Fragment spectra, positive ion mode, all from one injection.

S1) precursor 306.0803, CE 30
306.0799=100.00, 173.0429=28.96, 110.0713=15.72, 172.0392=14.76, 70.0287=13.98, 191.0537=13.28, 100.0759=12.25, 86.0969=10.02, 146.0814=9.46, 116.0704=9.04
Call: Ion formula C14H13N2O6+; adduct and structure open. The selected precursor is its M+1 isotope peak. The spectrum may be mixed. RT 5.3 min.

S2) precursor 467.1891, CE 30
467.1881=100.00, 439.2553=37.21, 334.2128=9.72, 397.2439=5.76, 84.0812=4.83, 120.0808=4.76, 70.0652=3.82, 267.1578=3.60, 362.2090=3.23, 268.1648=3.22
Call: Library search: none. No confident formula. By mass alone: 120.0808 C8H10N+, 84.0812 C5H10N+, 70.0652 C4H8N+. The spectrum may be mixed. RT 5.3 min.

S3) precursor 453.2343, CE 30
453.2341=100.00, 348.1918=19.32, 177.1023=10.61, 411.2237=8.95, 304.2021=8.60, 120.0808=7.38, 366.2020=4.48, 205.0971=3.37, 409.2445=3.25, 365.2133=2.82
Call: Best ion formula, uncertain: C21H33N4O7+. Confidence 0.74. RT 5.3 min.
Assigned peaks: 453.2341 C21H33N4O7+ precursor; 411.2237 C19H31N4O6+ (loss of C2H2O); 409.2445 C20H33N4O5+ (loss of CO2); 366.2020 C18H28N3O5+ (loss of C3H5NO2); 348.1918 C18H26N3O4+; 304.2021 C17H26N3O2+; 205.0971 C11H13N2O2+; 177.1023 C10H13N2O+; 120.0808 C8H10N+

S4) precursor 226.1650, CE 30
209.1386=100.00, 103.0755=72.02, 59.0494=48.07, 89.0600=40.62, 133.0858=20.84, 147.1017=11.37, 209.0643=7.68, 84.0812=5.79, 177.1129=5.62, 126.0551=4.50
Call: [M+NH4]+ of C9H20O5; best candidate, uncertain: COCCOCCOCCOCCO. Confidence 0.68. RT 5.3 min.
Possible structures for C9H20O5 [M+NH4]+ (probability): COCCOCCOCCOCCO, p=0.68; other, p=0.32
Assigned peaks: 209.1386 C9H21O5+ (loss of NH3); 177.1129 C8H17O4+ (loss of CH7NO); 147.1017 C7H15O3+ (loss of C2H9NO2); 133.0858 C6H13O3+ (loss of C3H11NO2); 103.0755 C5H11O2+; 89.0600 C4H9O2+; 59.0494 C3H7O+

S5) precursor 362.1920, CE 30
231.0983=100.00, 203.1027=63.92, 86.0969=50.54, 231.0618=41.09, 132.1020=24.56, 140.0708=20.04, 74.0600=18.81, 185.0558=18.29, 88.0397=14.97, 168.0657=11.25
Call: Tentatively Thr-Glu-Ile, CCC(C)C(NC(=O)C(CCC(=O)O)NC(=O)C(N)C(C)O)C(=O)O or a related isomer (C15H27N3O7, [M+H]+). Likely class: Polypeptides. Confidence 0.51. RT 5.3 min.
Possible structures for C15H27N3O7 [M+H]+ (probability): Thr-Glu-Leu, CC(C)CC(NC(=O)C(CCC(=O)O)NC(=O)C(N)C(C)O)C(=O)O, p=0.25; Thr-Glu-Ile, CCC(C)C(NC(=O)C(CCC(=O)O)NC(=O)C(N)C(C)O)C(=O)O, p=0.09; other, p=0.66
Assigned peaks: 231.0983 C9H15N2O5+; 231.0618 C8H11N2O6+; 203.1027 C8H15N2O4+; 185.0558 C7H9N2O4+; 168.0657 C8H10NO3+; 140.0708 C7H10NO2+; 132.1020 C6H14NO2+; 88.0397 C3H6NO2+; 86.0969 C5H12N+; 74.0600 C3H8NO+

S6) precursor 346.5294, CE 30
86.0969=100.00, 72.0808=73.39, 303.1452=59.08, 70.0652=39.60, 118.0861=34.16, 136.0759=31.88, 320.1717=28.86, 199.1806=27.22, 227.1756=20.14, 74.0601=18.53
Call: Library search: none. No confident formula. By mass alone: 136.0759 C8H10NO+, 118.0861 C5H12NO2+, 86.0969 C5H12N+, 74.0601 C3H8NO+, 72.0808 C4H10N+, 70.0652 C4H8N+. Often a marker: 136.0759 (tyrosine immonium), 86.0969 (leucine or isoleucine immonium), 70.0652 (proline immonium); isomers are possible. The spectrum may be mixed. RT 5.2 min.

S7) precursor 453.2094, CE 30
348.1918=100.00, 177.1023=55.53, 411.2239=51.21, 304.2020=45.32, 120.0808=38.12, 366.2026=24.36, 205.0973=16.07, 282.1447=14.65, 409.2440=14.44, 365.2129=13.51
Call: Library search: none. No confident formula. By mass alone: 120.0808 C8H10N+. Often a marker: 120.0808 (phenylalanine immonium); isomers are possible. The spectrum may be mixed. RT 5.3 min.

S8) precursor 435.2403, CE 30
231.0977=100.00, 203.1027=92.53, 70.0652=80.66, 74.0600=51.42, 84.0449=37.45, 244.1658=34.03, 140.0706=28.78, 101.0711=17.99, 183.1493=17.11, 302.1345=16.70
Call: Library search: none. No confident formula. By mass alone: 140.0706 C7H10NO2+, 101.0711 C4H9N2O+, 84.0449 C4H6NO+, 74.0600 C3H8NO+, 70.0652 C4H8N+. Often a marker: 84.0449 (glutamate or glutamine fragment), 70.0652 (proline immonium); isomers are possible. RT 5.3 min.

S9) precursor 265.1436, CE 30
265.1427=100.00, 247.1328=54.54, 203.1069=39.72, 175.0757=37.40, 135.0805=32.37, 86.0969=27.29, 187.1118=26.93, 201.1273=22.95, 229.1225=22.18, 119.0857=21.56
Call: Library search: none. No confident formula. Mass differences fit H2O to 247.1328, 2 H2O to 229.1225, CH2O2 + H2O to 201.1273, C6H10O4 to 119.0857. By mass alone: 135.0805 C9H11O+, 119.0857 C9H11+, 86.0969 C5H12N+. Often a marker: 86.0969 (leucine or isoleucine immonium); isomers are possible. RT 5.3 min.

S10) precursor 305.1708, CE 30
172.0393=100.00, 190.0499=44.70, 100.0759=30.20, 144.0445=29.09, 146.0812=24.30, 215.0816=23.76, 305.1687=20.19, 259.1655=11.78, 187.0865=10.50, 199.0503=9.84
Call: Best ion formula, uncertain: C13H25N2O6+. A better scan would help confirm this. The spectrum may be mixed. RT 5.3 min.

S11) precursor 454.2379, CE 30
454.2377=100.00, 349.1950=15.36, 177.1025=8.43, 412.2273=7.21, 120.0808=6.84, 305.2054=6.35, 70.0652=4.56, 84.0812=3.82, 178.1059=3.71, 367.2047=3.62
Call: Best ion formula, uncertain: C21H33N4O7+. The selected precursor is its M+1 isotope peak. RT 5.3 min.

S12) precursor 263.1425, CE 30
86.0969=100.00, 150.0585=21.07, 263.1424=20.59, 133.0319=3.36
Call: C11H23N2O3S+; most likely C11H22N2O3S as [M+H]+. No structure assigned. Likely class: Carboxylic acids and derivatives. Confidence 0.92. RT 5.3 min.
Possible structures for C11H22N2O3S [M+H]+ (probability): Leu-met, CSCCC(NC(=O)C(N)CC(C)C)C(=O)O, p=0.17; H-Ile-Met-OH, CCC(C)C(N)C(=O)NC(CCSC)C(=O)O, p=0.07; other, p=0.76
Assigned peaks: 263.1424 C11H23N2O3S+ precursor; 150.0585 C5H12NO2S+; 86.0969 C5H12N+

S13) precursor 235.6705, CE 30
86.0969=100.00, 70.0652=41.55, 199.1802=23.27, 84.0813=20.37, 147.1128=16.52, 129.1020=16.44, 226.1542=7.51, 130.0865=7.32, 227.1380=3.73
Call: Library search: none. No confident formula. RT 5.3 min.

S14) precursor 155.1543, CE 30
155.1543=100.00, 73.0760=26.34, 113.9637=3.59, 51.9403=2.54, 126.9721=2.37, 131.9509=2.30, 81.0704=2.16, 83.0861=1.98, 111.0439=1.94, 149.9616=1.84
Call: Best ion formula, uncertain: C9H19N2+. Confidence 0.63. RT 5.3 min.
Assigned peaks: 155.1543 C9H19N2+ precursor; 83.0861 C6H11+ (loss of C3H8N2); 81.0704 C6H9+ (loss of C3H10N2); 73.0760 C3H9N2+ (loss of C6H10)

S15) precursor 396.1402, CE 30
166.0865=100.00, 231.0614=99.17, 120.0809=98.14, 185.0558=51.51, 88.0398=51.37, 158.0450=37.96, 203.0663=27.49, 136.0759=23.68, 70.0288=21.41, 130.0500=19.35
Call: Tentatively Asp-Asp-Phe, NC(CC(=O)O)C(=O)NC(CC(=O)O)C(=O)NC(Cc1ccccc1)C(=O)O or a related isomer (C17H21N3O8, [M+H]+). Confidence 0.51. RT 5.3 min.
Possible structures for C17H21N3O8 [M+H]+ (probability): NC(CC(=O)NC(CC(=O)O)C(=O)NC(Cc1ccccc1)C(=O)O)C(=O)O, p=0.20; Asp-Asp-Phe, NC(CC(=O)O)C(=O)NC(CC(=O)O)C(=O)NC(Cc1ccccc1)C(=O)O, p=0.16; other, p=0.64
Assigned peaks: 231.0614 C8H11N2O6+; 203.0663 C7H11N2O5+; 185.0558 C7H9N2O4+; 166.0865 C9H12NO2+; 158.0450 C6H8NO4+; 136.0759 C8H10NO+; 130.0500 C5H8NO3+; 120.0809 C8H10N+; 88.0398 C3H6NO2+; 70.0288 C3H4NO+

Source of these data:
Mass spectrometer: Thermo Q Exactive Orbitrap
Run type: pooled QC
Sample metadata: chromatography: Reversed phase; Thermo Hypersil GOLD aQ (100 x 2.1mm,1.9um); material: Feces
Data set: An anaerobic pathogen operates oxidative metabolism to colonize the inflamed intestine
